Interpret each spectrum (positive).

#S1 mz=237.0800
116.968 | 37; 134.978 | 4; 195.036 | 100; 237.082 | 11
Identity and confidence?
Likely calcium adduct ion: CaC8H21O3S+. tR 86.5 min.

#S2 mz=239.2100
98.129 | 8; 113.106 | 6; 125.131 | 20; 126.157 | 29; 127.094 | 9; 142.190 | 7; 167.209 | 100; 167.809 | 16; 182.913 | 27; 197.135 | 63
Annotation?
The ion is C14H27N2O+. A better scan would help confirm this. Some main peaks are unassigned, so the spectrum may be mixed. tR 86.5 min.

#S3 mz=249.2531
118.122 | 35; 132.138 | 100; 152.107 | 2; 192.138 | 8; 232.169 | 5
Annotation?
By mass alone: 132.138 C7H18NO+, 118.122 C6H16NO+. tR 86.5 min.

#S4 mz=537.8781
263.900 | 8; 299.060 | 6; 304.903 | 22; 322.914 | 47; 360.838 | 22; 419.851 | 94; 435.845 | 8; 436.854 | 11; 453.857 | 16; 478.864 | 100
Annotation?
Likely inorganic or metal-containing ion. tR 86.5 min.

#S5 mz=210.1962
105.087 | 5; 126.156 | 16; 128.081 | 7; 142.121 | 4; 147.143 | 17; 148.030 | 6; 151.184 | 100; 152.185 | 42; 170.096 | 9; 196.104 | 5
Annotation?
The ion is C12H24N3+. A better scan would help confirm this. Some main peaks are unassigned, so the spectrum may be mixed. tR 86.6 min.

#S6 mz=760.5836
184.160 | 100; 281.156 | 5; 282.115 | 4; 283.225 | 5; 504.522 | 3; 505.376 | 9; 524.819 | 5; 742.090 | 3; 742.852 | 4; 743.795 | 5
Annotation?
Ion formula probably C42H83NO8P+. A better scan would help confirm this. Some main peaks are unassigned, so the spectrum may be mixed. tR 86.6 min.

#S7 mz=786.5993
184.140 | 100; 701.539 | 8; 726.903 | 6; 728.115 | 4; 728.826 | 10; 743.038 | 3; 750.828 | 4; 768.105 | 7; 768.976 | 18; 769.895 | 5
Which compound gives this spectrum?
Ion formula probably C44H85NO8P+. Some main peaks are unassigned, so the spectrum may be mixed. tR 86.7 min.

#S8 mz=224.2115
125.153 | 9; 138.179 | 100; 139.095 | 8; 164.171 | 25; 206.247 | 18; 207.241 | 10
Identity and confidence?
The ion is C13H26N3+. A better scan would help confirm this. Some main peaks are unassigned, so the spectrum may be mixed. tR 86.8 min.

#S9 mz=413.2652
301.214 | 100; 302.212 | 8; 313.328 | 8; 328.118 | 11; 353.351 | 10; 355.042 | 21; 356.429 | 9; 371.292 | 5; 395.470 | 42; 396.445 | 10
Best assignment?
Ion formula probably C24H38NaO4+. tR 86.8 min.

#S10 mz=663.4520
439.202 | 12 (C26H32O4P+); 495.264 | 100 (C30H40O4P+); 551.327 | 77 (C34H48O4P+); 607.390 | 27 (C38H56O4P+ (loss of C4H8)); 663.456 | 6 (C42H64O4P+ (precursor))
Annotation?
[M+H]+ of C42H63O4P, probably Tris(2,4-di-tert-butylphenyl)phosphate, CC(C)(C)c1ccc(OP(=O)(Oc2ccc(C(C)(C)C)cc2C(C)(C)C)Oc2ccc(C(C)(C)C)cc2C(C)(C)C)c(C(C)(C)C)c1. Likely class: Organic phosphoric acids and derivatives. tR 86.9 min.
Possible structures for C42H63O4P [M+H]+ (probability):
- Tris(2,4-di-tert-butylphenyl)phosphate, CC(C)(C)c1ccc(OP(=O)(Oc2ccc(C(C)(C)C)cc2C(C)(C)C)Oc2ccc(C(C)(C)C)cc2C(C)(C)C)c(C(C)(C)C)c1 0.80
- tris(3,5-ditert-butylphenyl) phosphate, CC(C)(C)c1cc(OP(=O)(Oc2cc(C(C)(C)C)cc(C(C)(C)C)c2)Oc2cc(C(C)(C)C)cc(C(C)(C)C)c2)cc(C(C)(C)C)c1 0.04
- none of these 0.16

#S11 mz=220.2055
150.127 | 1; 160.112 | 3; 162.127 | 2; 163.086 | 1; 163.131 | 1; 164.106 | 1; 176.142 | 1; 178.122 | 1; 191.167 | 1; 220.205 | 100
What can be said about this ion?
Ion formula probably C15H26N+. tR 87.0 min.

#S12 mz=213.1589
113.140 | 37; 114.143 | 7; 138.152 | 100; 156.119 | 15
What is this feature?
Ion formula probably C11H21N2O2+. Some main peaks are unassigned, so the spectrum may be mixed. tR 87.0 min.

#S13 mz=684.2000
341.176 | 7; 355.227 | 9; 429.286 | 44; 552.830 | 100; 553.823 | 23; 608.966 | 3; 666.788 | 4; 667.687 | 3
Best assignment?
Likely siloxane background ion. A better scan would help confirm this. tR 87.2 min.

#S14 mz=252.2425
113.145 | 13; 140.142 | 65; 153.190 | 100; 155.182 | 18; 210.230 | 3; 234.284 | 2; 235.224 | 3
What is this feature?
The ion is C15H30N3+. A better scan would help confirm this. Some main peaks are unassigned, so the spectrum may be mixed. tR 87.3 min.

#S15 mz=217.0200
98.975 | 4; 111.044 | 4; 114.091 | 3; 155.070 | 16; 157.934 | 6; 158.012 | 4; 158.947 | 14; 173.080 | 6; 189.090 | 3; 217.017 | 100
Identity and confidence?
No annotation. tR 87.3 min.

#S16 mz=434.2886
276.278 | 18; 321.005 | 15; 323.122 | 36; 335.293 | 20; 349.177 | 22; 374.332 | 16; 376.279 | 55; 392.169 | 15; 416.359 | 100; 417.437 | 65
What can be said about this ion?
Ion formula probably C25H40NO5+. Some main peaks are unassigned, so the spectrum may be mixed. tR 87.5 min.

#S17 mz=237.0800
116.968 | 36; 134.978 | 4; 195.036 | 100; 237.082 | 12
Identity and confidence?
Likely calcium adduct ion: CaC8H21O3S+. tR 87.5 min.

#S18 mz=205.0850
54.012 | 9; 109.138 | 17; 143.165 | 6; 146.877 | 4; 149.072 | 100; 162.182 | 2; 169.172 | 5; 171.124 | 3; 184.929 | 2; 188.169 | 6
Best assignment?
Ion formula probably C12H13O3+. A better scan would help confirm this. Some main peaks are unassigned, so the spectrum may be mixed. tR 87.5 min.

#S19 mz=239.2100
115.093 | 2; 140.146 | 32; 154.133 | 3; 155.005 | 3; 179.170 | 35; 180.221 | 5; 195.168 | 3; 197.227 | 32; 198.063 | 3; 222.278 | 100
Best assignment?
The ion is C14H27N2O+. A better scan would help confirm this. Some main peaks are unassigned, so the spectrum may be mixed. tR 87.5 min.

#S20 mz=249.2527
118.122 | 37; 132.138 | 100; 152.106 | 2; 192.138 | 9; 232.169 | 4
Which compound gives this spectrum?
By mass alone: 132.138 C7H18NO+, 118.122 C6H16NO+. tR 87.5 min.

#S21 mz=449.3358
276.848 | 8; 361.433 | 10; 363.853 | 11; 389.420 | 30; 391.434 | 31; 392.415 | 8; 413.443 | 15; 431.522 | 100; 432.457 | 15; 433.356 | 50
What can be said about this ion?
Ion formula probably C26H45N2O4+. A better scan would help confirm this. Some main peaks are unassigned, so the spectrum may be mixed. tR 87.6 min.

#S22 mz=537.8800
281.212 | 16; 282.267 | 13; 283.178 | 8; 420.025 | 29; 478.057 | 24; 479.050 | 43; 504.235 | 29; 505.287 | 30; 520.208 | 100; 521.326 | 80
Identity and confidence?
Likely inorganic or metal-containing ion. A better scan would help confirm this. tR 87.6 min.

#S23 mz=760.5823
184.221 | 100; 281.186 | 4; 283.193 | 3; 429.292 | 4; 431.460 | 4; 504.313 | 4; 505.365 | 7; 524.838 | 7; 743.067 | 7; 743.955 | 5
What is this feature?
Ion formula probably C42H83NO8P+. Some main peaks are unassigned, so the spectrum may be mixed. tR 87.6 min.

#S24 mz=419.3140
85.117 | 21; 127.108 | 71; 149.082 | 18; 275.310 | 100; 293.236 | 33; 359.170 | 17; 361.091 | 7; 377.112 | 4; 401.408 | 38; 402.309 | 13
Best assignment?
Ion formula probably C26H43O4+. A better scan would help confirm this. Some main peaks are unassigned, so the spectrum may be mixed. tR 87.7 min.

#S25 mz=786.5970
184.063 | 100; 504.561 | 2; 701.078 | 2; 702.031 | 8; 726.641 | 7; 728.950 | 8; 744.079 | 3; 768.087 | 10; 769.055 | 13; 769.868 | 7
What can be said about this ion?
Ion formula probably C44H85NO8P+. Some main peaks are unassigned, so the spectrum may be mixed. tR 87.8 min.

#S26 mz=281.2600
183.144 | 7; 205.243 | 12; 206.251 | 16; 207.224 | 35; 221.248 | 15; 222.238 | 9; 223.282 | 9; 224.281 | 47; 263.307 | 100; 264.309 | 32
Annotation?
Ion formula probably C17H33N2O+. A better scan would help confirm this. Some main peaks are unassigned, so the spectrum may be mixed. tR 87.8 min.

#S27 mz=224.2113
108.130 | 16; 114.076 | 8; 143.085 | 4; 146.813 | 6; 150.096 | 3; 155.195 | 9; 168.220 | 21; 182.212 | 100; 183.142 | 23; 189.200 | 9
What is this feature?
The ion is C13H26N3+. A better scan would help confirm this. Some main peaks are unassigned, so the spectrum may be mixed. tR 87.8 min.

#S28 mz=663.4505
439.202 | 12 (C26H32O4P+); 495.264 | 100 (C30H40O4P+); 551.327 | 82 (C34H48O4P+); 607.389 | 29 (C38H56O4P+ (loss of C4H8)); 663.453 | 6 (C42H64O4P+ (precursor))
Which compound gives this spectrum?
[M+H]+ of C42H63O4P, probably Tris(2,4-di-tert-butylphenyl)phosphate, CC(C)(C)c1ccc(OP(=O)(Oc2ccc(C(C)(C)C)cc2C(C)(C)C)Oc2ccc(C(C)(C)C)cc2C(C)(C)C)c(C(C)(C)C)c1. Likely class: Organic phosphoric acids and derivatives. tR 87.9 min.
Possible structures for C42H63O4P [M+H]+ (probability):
- Tris(2,4-di-tert-butylphenyl)phosphate, CC(C)(C)c1ccc(OP(=O)(Oc2ccc(C(C)(C)C)cc2C(C)(C)C)Oc2ccc(C(C)(C)C)cc2C(C)(C)C)c(C(C)(C)C)c1 0.80
- tris(3,5-ditert-butylphenyl) phosphate, CC(C)(C)c1cc(OP(=O)(Oc2cc(C(C)(C)C)cc(C(C)(C)C)c2)Oc2cc(C(C)(C)C)cc(C(C)(C)C)c2)cc(C(C)(C)C)c1 0.04
- none of these 0.16

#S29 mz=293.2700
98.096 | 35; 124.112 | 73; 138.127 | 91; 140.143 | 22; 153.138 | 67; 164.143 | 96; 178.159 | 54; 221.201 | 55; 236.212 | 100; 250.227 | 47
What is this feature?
Formula candidates: C17H33N4+, score 0.83. The first would be C17H32N4 as [M+H]+. Under C17H33N4+: fragment formulas: 250.227 C15H28N3+, 236.212 C14H26N3+, 221.201 C14H25N2+, 178.159 C12H20N+, 164.143 C11H18N+, 153.138 C9H17N2+, 140.143 C9H18N+, 138.127 C9H16N+, 124.112 C8H14N+, 98.096 C6H12N+. tR 88.0 min.

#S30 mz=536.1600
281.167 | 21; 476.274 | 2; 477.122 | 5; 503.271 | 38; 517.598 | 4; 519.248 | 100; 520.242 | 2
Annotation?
Likely siloxane background ion. A better scan would help confirm this. tR 88.2 min.

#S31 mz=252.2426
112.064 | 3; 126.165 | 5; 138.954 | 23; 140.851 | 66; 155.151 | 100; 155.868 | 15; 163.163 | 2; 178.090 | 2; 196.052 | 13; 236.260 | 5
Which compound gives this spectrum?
The ion is C15H30N3+. A better scan would help confirm this. Some main peaks are unassigned, so the spectrum may be mixed. tR 88.3 min.

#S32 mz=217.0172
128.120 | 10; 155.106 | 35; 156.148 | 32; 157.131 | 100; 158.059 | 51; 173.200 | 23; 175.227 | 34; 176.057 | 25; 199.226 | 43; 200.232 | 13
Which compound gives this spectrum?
Not annotated. tR 88.3 min.

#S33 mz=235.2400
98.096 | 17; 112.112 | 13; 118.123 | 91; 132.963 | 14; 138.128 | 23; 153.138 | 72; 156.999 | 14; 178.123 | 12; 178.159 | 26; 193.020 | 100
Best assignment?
Possibly a dimer of the ion at 118.123. tR 88.3 min.

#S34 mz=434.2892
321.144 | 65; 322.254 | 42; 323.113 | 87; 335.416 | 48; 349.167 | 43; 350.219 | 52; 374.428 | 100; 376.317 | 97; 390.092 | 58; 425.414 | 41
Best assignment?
Ion formula probably C25H40NO5+. Some main peaks are unassigned, so the spectrum may be mixed. tR 88.5 min.

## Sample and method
Sample origin: Homo sapiens
Acquired on: LTQ Orbitrap Velos
Treatment: icMERS-CoV infection
Material: primary human airway epithelial cells
Method: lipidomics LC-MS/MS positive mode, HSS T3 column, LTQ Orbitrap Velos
Time: 24 h
Data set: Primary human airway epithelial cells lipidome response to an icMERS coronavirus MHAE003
